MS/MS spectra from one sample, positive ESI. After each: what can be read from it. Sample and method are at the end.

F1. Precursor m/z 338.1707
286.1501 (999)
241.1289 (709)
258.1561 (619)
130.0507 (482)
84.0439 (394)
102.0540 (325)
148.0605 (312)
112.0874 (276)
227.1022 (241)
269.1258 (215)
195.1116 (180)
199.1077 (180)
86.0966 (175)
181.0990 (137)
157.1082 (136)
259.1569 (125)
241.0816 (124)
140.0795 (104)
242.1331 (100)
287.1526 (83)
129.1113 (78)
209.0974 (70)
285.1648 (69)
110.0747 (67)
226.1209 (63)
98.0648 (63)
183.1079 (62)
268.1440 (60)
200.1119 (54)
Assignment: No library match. Formula: undetermined. Fragments with one fitting formula: 157.1082 C6H13N4O+, 148.0605 C5H10NO4+, 112.0874 C5H10N3+, 86.0966 C5H12N+, 84.0439 C4H6NO+. Possible markers: 86.0966 (leucine or isoleucine immonium), 84.0439 (glutamate or glutamine fragment). RT 46 s.

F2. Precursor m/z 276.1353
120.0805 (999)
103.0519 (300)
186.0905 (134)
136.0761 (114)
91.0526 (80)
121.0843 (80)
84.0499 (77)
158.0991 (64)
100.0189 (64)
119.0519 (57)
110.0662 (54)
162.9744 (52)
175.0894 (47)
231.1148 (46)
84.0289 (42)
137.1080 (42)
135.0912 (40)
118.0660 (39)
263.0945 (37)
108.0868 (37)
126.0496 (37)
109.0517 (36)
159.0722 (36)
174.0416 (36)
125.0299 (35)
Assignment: Ion formula probably C14H18N3O3+. This spectrum alone may not be enough to confirm it. RT 87 s.
Chance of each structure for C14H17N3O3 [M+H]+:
  Alanyl-tryptophan, CC(N)C(=O)NC(Cc1c[nH]c2ccccc12)C(=O)O 0.36
  CNCC(=O)NC(Cc1c[nH]c2ccccc12)C(=O)O 0.03
  not listed 0.61

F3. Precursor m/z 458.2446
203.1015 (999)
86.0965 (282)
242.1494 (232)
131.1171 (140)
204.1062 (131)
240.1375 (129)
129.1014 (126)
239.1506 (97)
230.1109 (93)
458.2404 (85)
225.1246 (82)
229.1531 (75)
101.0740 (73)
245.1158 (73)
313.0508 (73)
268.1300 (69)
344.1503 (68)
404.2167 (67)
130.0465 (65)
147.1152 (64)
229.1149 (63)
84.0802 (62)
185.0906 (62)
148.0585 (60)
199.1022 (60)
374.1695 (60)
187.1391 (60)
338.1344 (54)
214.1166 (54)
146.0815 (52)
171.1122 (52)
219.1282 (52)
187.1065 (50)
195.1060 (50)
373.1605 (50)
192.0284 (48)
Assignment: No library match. Formula: undetermined. Fragments with one fitting formula: 146.0815 C6H12NO3+, 86.0965 C5H12N+. Possible markers: 86.0965 (leucine or isoleucine immonium). RT 133 s.

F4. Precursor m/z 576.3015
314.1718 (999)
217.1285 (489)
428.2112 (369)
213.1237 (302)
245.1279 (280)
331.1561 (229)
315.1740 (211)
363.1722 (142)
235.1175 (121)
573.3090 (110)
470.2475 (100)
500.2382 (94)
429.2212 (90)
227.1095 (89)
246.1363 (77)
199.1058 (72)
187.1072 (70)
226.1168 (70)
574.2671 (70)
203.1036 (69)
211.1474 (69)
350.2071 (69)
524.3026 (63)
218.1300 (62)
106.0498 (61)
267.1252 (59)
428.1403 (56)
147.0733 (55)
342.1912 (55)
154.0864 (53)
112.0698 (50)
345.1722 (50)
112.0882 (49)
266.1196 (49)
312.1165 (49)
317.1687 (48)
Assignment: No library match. Formula: undetermined. Fragments with one fitting formula: 154.0864 C8H12NO2+, 106.0498 C3H8NO3+. RT 135 s.

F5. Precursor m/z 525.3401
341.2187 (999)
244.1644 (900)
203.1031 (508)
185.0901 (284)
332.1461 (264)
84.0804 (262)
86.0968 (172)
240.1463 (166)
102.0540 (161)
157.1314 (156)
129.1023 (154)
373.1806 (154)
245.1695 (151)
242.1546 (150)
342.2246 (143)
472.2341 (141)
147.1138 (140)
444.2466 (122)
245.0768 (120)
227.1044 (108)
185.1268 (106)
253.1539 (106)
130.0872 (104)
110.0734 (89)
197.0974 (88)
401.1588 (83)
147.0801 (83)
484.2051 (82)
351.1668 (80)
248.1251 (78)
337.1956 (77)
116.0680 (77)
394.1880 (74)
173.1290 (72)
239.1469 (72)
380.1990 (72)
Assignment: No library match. Formula: undetermined. Fragments with one fitting formula: 173.1290 C8H17N2O2+, 129.1023 C6H13N2O+, 86.0968 C5H12N+, 84.0804 C5H10N+. Possible markers: 86.0968 (leucine or isoleucine immonium), 84.0804 (lysine or pipecolate immonium). RT 140 s.

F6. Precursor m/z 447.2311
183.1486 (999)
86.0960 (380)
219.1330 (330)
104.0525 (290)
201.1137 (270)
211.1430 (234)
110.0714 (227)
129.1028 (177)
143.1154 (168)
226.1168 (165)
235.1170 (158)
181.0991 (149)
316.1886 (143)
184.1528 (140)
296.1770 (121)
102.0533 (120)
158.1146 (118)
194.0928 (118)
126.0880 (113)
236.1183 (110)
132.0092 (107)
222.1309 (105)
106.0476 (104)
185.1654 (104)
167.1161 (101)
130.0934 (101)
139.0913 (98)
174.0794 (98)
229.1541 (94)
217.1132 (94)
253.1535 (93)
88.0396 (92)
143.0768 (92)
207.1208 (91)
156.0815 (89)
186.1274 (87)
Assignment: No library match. Formula: undetermined. Fragments with one fitting formula: 110.0714 C5H8N3+, 88.0396 C3H6NO2+, 86.0960 C5H12N+. Possible markers: 110.0714 (histidine immonium), 86.0960 (leucine or isoleucine immonium). RT 149 s.

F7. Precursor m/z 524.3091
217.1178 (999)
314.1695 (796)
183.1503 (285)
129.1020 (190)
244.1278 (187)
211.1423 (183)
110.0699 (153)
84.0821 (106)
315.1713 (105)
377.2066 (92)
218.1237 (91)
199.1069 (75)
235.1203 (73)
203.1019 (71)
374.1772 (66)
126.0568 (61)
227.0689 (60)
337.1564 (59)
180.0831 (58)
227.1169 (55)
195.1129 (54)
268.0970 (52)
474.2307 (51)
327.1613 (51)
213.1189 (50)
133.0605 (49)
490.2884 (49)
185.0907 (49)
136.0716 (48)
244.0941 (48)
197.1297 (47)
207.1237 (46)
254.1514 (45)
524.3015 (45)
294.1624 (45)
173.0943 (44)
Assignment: Ion formula probably C25H42N5O7+. This spectrum alone may not be enough to confirm it. RT 155 s.

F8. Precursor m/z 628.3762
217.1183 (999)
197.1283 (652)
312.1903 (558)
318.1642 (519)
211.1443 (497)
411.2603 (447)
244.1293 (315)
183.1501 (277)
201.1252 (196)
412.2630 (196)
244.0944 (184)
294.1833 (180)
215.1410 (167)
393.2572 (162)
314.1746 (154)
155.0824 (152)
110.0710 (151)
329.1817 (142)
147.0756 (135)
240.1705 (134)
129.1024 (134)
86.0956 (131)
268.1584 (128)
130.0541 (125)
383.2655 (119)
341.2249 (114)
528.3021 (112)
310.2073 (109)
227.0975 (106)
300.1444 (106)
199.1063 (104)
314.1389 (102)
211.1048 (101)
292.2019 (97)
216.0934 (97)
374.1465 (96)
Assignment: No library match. Formula: undetermined. Fragments with one fitting formula: 129.1024 C6H13N2O+, 110.0710 C5H8N3+. Possible markers: 110.0710 (histidine immonium). RT 163 s.

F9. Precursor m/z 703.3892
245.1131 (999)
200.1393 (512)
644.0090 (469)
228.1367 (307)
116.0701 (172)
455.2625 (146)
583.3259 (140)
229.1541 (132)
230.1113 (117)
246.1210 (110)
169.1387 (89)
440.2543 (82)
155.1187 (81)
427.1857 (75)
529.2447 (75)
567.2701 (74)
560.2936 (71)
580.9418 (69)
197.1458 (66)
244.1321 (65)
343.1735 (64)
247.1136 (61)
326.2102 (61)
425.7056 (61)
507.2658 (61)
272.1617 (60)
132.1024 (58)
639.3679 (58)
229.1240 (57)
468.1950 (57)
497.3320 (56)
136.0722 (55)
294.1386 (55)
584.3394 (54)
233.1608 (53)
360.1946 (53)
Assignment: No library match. Formula: undetermined. Fragments with one fitting formula: 132.1024 C6H14NO2+, 116.0701 C5H10NO2+. RT 261 s.

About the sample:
MS platform: maXis
Treatment: Cholic acid
Time: 6 h
Setting: bioreactor
Title: Bile Acid Bioreactor Samples
